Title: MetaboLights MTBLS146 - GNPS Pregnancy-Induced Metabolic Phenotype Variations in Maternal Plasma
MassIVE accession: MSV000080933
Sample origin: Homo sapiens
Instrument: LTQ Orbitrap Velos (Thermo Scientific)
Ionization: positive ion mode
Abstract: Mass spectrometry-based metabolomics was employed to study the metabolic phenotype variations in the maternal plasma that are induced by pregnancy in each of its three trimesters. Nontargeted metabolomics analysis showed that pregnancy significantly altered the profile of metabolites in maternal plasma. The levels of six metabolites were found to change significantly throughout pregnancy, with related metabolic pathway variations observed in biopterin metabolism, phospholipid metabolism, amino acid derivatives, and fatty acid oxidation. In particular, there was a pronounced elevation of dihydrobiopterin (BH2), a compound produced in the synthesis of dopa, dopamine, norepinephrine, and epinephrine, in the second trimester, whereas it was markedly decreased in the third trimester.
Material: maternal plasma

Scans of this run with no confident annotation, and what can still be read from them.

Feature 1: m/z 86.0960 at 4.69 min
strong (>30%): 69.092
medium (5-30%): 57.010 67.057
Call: Ion formula probably C5H12N+. A better scan would help confirm this. Some main peaks are unassigned, so the spectrum may be mixed.

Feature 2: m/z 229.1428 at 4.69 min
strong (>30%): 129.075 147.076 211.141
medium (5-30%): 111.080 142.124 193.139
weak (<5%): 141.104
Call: Ion formula probably C12H21O4+. A better scan would help confirm this. Some main peaks are unassigned, so the spectrum may be mixed.

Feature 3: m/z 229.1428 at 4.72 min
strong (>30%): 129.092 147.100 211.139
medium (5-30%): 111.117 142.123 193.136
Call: Ion formula probably C12H21O4+. A better scan would help confirm this. Some main peaks are unassigned, so the spectrum may be mixed.

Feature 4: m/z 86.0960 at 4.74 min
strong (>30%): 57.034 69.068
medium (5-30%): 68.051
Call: Composition C5H12N+; not identified further. A better scan would help confirm this.

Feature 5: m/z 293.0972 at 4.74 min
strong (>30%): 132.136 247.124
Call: Ion formula probably C10H17N2O8+. This ion alone may not settle the call. Some main peaks are unassigned, so the spectrum may be mixed.

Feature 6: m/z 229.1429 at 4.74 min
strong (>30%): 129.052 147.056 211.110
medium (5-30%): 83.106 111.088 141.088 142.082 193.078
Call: Composition C12H21O4+; not identified further. A better scan would help confirm this. Some main peaks are unassigned, so the spectrum may be mixed.

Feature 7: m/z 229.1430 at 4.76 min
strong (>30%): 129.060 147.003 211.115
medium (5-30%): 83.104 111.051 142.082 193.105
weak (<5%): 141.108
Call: Ion formula probably C12H21O4+. A better scan would help confirm this. Some main peaks are unassigned, so the spectrum may be mixed.

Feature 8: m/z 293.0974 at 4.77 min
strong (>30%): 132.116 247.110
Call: [M+H]+ of C10H16N2O8; best candidate, uncertain: EDTA, O=C(O)CN(CCN(CC(=O)O)CC(=O)O)CC(=O)O. This ion alone may not settle the call.

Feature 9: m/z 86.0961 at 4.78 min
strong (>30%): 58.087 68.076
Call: Ion formula probably C5H12N+. A better scan would help confirm this. Some main peaks are unassigned, so the spectrum may be mixed.

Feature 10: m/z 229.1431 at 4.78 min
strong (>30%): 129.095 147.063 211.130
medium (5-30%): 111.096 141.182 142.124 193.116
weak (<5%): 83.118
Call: Ion formula probably C12H21O4+. A better scan would help confirm this. Some main peaks are unassigned, so the spectrum may be mixed.

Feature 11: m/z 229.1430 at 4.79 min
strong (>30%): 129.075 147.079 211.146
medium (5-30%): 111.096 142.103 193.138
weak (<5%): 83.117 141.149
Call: Ion formula probably C12H21O4+. A better scan would help confirm this. Some main peaks are unassigned, so the spectrum may be mixed.

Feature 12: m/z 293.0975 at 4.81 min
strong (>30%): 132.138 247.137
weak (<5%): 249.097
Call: Ion formula probably C10H17N2O8+. This ion alone may not settle the call. Some main peaks are unassigned, so the spectrum may be mixed.

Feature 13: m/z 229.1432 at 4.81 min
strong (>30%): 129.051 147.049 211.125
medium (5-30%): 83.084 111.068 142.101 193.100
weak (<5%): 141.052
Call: Ion formula probably C12H21O4+. A better scan would help confirm this. Some main peaks are unassigned, so the spectrum may be mixed.

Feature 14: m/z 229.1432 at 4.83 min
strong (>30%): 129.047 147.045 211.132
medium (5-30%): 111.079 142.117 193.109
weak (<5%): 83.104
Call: Composition C12H21O4+; not identified further. A better scan would help confirm this. Some main peaks are unassigned, so the spectrum may be mixed.

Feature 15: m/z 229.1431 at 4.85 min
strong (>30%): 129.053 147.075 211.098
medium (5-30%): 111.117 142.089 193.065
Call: Ion formula probably C12H21O4+. A better scan would help confirm this. Some main peaks are unassigned, so the spectrum may be mixed.

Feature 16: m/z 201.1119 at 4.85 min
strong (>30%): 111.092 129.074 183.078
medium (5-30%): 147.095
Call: Ion formula probably C10H17O4+. A better scan would help confirm this. Some main peaks are unassigned, so the spectrum may be mixed.

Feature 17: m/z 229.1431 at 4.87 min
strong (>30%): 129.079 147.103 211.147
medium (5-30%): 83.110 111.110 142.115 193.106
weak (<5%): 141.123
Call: Composition C12H21O4+; not identified further. A better scan would help confirm this. Some main peaks are unassigned, so the spectrum may be mixed.

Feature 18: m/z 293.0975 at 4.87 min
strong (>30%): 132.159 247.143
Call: Ion formula probably C10H17N2O8+. This ion alone may not settle the call. Some main peaks are unassigned, so the spectrum may be mixed.

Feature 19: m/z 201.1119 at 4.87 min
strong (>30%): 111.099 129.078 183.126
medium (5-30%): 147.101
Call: Ion formula probably C10H17O4+. A better scan would help confirm this. Some main peaks are unassigned, so the spectrum may be mixed.

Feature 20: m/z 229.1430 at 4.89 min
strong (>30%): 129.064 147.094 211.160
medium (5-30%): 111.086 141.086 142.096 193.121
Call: Ion formula probably C12H21O4+. A better scan would help confirm this. Some main peaks are unassigned, so the spectrum may be mixed.

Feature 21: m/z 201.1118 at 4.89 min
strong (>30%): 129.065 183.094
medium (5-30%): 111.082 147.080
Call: Ion formula probably C10H17O4+. A better scan would help confirm this. Some main peaks are unassigned, so the spectrum may be mixed.

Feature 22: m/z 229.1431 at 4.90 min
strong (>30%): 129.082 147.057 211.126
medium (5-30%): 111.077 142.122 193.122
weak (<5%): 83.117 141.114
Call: Ion formula probably C12H21O4+. A better scan would help confirm this. Some main peaks are unassigned, so the spectrum may be mixed.

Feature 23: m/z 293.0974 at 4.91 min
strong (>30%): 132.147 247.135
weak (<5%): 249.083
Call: Ion formula probably C10H17N2O8+. This ion alone may not settle the call. Some main peaks are unassigned, so the spectrum may be mixed.

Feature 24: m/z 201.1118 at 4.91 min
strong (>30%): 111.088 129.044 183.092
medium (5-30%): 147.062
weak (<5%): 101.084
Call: Ion formula probably C10H17O4+. A better scan would help confirm this. Some main peaks are unassigned, so the spectrum may be mixed.

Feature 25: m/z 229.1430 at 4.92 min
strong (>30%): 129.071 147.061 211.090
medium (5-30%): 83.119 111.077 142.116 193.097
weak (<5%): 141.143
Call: Composition C12H21O4+; not identified further. A better scan would help confirm this. Some main peaks are unassigned, so the spectrum may be mixed.

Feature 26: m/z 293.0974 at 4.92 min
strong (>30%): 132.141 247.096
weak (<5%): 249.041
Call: Ion formula probably C10H17N2O8+. This ion alone may not settle the call. Some main peaks are unassigned, so the spectrum may be mixed.

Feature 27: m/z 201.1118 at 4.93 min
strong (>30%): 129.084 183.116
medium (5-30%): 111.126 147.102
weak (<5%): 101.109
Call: Ion formula probably C10H17O4+. A better scan would help confirm this. Some main peaks are unassigned, so the spectrum may be mixed.

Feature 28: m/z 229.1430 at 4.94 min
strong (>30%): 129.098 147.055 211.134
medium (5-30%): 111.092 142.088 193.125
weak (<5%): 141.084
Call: Ion formula probably C12H21O4+. A better scan would help confirm this.
Annotated peaks: 211.134 = C12H19O3+

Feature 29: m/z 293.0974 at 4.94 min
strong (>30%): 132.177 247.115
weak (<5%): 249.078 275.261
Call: Ion formula probably C10H17N2O8+. This ion alone may not settle the call. Some main peaks are unassigned, so the spectrum may be mixed.

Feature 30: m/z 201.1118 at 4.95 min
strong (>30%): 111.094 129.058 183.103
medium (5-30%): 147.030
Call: Ion formula probably C10H17O4+. A better scan would help confirm this. Some main peaks are unassigned, so the spectrum may be mixed.
